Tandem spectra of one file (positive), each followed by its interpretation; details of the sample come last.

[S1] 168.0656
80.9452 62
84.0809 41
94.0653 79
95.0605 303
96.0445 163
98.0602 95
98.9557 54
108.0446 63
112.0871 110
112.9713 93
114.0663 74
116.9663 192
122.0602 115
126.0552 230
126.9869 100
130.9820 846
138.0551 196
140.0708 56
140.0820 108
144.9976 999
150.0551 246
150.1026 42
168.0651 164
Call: Best ion formula, uncertain: C8H10NO3+. Some main peaks are unassigned, so the spectrum may be mixed. It comes off at 0.4 min.

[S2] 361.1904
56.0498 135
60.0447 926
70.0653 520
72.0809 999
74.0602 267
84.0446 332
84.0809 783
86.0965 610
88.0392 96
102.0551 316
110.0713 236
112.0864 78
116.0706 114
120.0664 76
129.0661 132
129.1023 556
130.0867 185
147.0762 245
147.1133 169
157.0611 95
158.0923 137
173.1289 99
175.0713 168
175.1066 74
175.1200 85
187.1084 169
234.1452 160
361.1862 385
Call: Tentative formulas, best first: C15H29N4O4S+ (score 0.52, explains 100%). If right, neutral C15H28N4O4S, [M+H]+. Assuming C15H29N4O4S+: main product ions: 234.1452 C9H20N3O4+, 187.1084 C8H15N2O3+, 175.1200 C6H15N4O2+, 175.0713 C6H11N2O4+, 173.1289 C8H17N2O2+, 158.0923 C6H12N3O2+, 157.0611 C6H9N2O3+, 147.1133 C6H15N2O2+, 147.0762 C5H11N2O3+, 130.0867 C6H12NO2+, 129.1023 C6H13N2O+, 129.0661 C5H9N2O2+, 120.0664 C4H10NO3+, 116.0706 C5H10NO2+, 112.0864 C5H10N3+, 110.0713 C5H8N3+, 102.0551 C4H8NO2+, 88.0392 C3H6NO2+, 86.0965 C5H12N+, 84.0809 C5H10N+, 84.0446 C4H6NO+, 74.0602 C3H8NO+, 72.0809 C4H10N+, 70.0653 C4H8N+, 60.0447 C2H6NO+, 56.0498 C3H6N+. It comes off at 0.8 min.

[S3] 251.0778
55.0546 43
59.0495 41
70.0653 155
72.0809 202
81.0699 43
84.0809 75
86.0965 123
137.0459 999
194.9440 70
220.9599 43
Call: Composition C10H11N4O4+; not identified further. Class: Imidazopyrimidines. (p = 0.91). It comes off at 0.9 min.
Peak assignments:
55.0546 C4H7+
59.0495 C3H7O+
70.0653 C4H8N+
81.0699 C6H9+
137.0459 C5H5N4O+
Structure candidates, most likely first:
Inosine, O=c1nc[nH]c2c1ncn2C1OC(CO)C(O)C1O as [M+H-H2O]+ (30%)
O=c1[nH]cnc2c1ncn2C1OC(CO)=CC1O as [M+H]+ (11%)
O=c1[nH]cnc2c1ncn2C1C=C(O)C(CO)O1 as [M+H]+ (in silico) (3%)
something else (56%)

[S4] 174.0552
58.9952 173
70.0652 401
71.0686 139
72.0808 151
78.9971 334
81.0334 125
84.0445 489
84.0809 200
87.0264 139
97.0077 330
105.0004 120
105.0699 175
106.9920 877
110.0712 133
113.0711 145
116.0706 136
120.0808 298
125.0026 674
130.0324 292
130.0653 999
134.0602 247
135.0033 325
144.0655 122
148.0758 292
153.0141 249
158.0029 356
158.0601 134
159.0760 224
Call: Composition C10H8NO2+; not identified further. This scan alone may not settle the call. Some main peaks are unassigned, so the spectrum may be mixed. It comes off at 0.9 min.

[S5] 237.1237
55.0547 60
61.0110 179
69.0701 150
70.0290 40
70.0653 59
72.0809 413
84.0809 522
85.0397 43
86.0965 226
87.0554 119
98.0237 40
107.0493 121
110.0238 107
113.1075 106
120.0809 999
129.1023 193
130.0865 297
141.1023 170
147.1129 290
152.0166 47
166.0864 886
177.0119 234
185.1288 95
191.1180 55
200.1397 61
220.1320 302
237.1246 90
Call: Tentatively Ala-phe, CC(N)C(=O)NC(Cc1ccccc1)C(=O)O or a related isomer (C12H16N2O3, [M+H]+). Class: Carboxylic acids and derivatives. (p = 0.54). It comes off at 1.5 min.
Peak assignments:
55.0547 C4H7+
69.0701 C5H9+
70.0290 C3H4NO+
70.0653 C4H8N+
72.0809 C4H10N+
84.0809 C5H10N+
85.0397 C3H5N2O+
86.0965 C5H12N+
87.0554 C3H7N2O+
98.0237 C4H4NO2+
107.0493 C7H7O+
110.0238 C5H4NO2+
113.1075 C6H13N2+
120.0809 C8H10N+
129.1023 C6H13N2O+
130.0865 C6H12NO2+
141.1023 C7H13N2O+ (loss of C5H4O2)
166.0864 C9H12NO2+ (loss of C3H5NO)
191.1180 C11H15N2O+ (loss of CH2O2)
237.1246 C12H17N2O3+ precursor
Structure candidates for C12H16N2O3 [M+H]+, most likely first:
Ala-phe, CC(N)C(=O)NC(Cc1ccccc1)C(=O)O (54%)
beta-Ala-Phe, NCCC(=O)NC(Cc1ccccc1)C(=O)O (4%)
something else (42%)

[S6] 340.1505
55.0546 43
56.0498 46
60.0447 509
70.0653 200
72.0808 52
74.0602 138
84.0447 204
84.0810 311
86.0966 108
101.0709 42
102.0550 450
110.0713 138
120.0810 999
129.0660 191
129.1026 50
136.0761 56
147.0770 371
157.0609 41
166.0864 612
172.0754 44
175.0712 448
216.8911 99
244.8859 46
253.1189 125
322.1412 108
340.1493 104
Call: Tentatively Ser-Ser-Phe, NC(CO)C(=O)NC(CO)C(=O)NC(Cc1ccccc1)C(=O)O or a related isomer (C15H21N3O6, [M+H]+). Class: Polypeptides. (p = 0.59). It comes off at 1.5 min.
Peak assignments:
55.0546 C4H7+
56.0498 C3H6N+
60.0447 C2H6NO+
70.0653 C4H8N+
72.0808 C4H10N+
74.0602 C3H8NO+
84.0447 C4H6NO+
84.0810 C5H10N+
86.0966 C5H12N+
101.0709 C4H9N2O+
102.0550 C4H8NO2+
110.0713 C5H8N3+
120.0810 C8H10N+
129.0660 C5H9N2O2+
129.1026 C6H13N2O+
136.0761 C8H10NO+
147.0770 C5H11N2O3+
157.0609 C6H9N2O3+
166.0864 C9H12NO2+
172.0754 C11H10NO+
175.0712 C6H11N2O4+
253.1189 C12H17N2O4+ (loss of C3H5NO2)
322.1412 C15H20N3O5+ (loss of H2O)
340.1493 C15H22N3O6+ precursor
Structure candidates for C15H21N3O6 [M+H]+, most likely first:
Ser-Ser-Phe, NC(CO)C(=O)NC(CO)C(=O)NC(Cc1ccccc1)C(=O)O (59%)
something else (41%)

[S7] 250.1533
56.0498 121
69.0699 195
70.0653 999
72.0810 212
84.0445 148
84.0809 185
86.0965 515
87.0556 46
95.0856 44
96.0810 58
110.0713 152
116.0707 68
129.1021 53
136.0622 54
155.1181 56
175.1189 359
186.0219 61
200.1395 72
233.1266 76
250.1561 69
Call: Low-mass fragments fit 155.1181 C8H15N2O+, 129.1021 C6H13N2O+, 116.0707 C5H10NO2+, 110.0713 C5H8N3+, 96.0810 C6H10N+, 86.0965 C5H12N+, 84.0809 C5H10N+, 84.0445 C4H6NO+, 72.0810 C4H10N+, 70.0653 C4H8N+, 69.0699 C5H9+, 56.0498 C3H6N+. It comes off at 1.6 min.

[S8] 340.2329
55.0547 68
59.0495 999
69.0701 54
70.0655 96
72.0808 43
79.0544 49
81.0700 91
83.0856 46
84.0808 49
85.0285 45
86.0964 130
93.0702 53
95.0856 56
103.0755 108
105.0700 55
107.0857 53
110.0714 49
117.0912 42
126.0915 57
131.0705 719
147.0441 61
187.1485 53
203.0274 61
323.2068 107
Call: C15H34NO7+; most likely C15H30O7 as [M+NH4]+. No structure assigned. (p = 0.87). It comes off at 2.5 min.
Peak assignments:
55.0547 C4H7+
59.0495 C3H7O+
69.0701 C5H9+
79.0544 C6H7+
81.0700 C6H9+
83.0856 C6H11+
85.0285 C4H5O2+
93.0702 C7H9+
95.0856 C7H11+
103.0755 C5H11O2+
105.0700 C8H9+
107.0857 C8H11+
117.0912 C6H13O2+
131.0705 C6H11O3+
147.0441 C9H7O2+
323.2068 C15H31O7+ (loss of NH3)

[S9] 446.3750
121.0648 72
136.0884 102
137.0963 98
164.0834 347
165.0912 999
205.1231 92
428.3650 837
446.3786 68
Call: Losses from the precursor: H2O to 428.3650. Tentative formulas, best first: C27H48N3O2+ (score 0.85, explains 95%). If right, neutral C27H47N3O2, [M+H]+. Assuming C27H48N3O2+: fragment formulas: 428.3650 C27H46N3O+, 205.1231 C13H17O2+, 165.0912 C10H13O2+, 137.0963 C9H13O+, 121.0648 C8H9O+. It comes off at 3.4 min.

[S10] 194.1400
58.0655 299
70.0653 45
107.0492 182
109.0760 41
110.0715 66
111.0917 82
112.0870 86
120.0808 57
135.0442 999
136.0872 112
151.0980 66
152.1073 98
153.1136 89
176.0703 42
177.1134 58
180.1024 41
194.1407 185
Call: Best ion formula, uncertain: C9H16N5+. It comes off at 3.7 min.

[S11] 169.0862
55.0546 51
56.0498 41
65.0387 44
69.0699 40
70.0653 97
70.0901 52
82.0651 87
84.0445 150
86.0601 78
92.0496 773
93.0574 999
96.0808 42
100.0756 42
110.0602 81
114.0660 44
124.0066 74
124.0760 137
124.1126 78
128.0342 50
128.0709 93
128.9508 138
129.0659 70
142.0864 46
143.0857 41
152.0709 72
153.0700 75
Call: Best ion formula, uncertain: C9H13O3+. This spectrum alone may not be enough to confirm it. Some main peaks are unassigned, so the spectrum may be mixed. It comes off at 5.7 min.

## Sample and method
Acquired on: Q Exactive
Study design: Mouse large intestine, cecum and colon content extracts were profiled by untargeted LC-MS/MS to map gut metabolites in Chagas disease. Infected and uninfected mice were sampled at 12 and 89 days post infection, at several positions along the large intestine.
Run details: method: reverse phase C8, positive ESI, Q Exactive Plus, ddMS2; run type: pooled QC
Title: Mice GIMap Large-Intestine Positive
